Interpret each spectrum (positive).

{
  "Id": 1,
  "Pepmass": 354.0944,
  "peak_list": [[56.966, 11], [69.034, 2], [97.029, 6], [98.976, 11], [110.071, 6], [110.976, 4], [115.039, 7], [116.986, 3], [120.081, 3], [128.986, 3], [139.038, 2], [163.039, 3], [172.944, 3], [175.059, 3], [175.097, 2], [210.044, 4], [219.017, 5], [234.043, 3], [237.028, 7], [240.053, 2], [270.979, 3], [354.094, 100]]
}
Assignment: Small ions: 120.081 C8H10N+, 115.039 C5H7O3+, 110.071 C5H8N3+, 97.029 C5H5O2+, 69.034 C4H5O+. Often a marker: 120.081 (phenylalanine immonium), 110.071 (histidine immonium); isomers are possible. No formula scored well. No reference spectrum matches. Collision energy 27.5.

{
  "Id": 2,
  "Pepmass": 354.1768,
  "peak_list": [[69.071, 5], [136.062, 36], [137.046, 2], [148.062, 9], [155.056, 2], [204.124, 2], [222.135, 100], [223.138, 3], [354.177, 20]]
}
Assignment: Precursor loses C5H8O4 to 222.135. Small ions: 69.071 C5H9+. No formula scored well. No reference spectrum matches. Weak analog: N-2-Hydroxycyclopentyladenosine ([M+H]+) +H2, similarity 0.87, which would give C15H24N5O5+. Collision energy 27.5.

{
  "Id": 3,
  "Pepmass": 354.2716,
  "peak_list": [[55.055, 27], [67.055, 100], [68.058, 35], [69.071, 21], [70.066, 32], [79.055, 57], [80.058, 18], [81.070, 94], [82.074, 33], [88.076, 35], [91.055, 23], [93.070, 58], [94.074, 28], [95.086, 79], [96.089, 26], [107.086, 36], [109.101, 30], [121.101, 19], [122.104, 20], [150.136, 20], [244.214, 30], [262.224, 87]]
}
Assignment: Small ions: 121.101 C9H13+, 109.101 C8H13+, 107.086 C8H11+, 95.086 C7H11+, 93.070 C7H9+, 91.055 C7H7+, 88.076 C4H10NO+, 81.070 C6H9+, 79.055 C6H7+, 70.066 C4H8N+, 69.071 C5H9+, 67.055 C5H7+, 55.055 C4H7+. Often a marker: 91.055 (benzyl or tropylium), 70.066 (proline immonium); isomers are possible. No formula scored well. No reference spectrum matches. Collision energy 27.5.

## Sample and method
Species named by the depositors: Clematis chinensis
Instrument: Q Exactive
Data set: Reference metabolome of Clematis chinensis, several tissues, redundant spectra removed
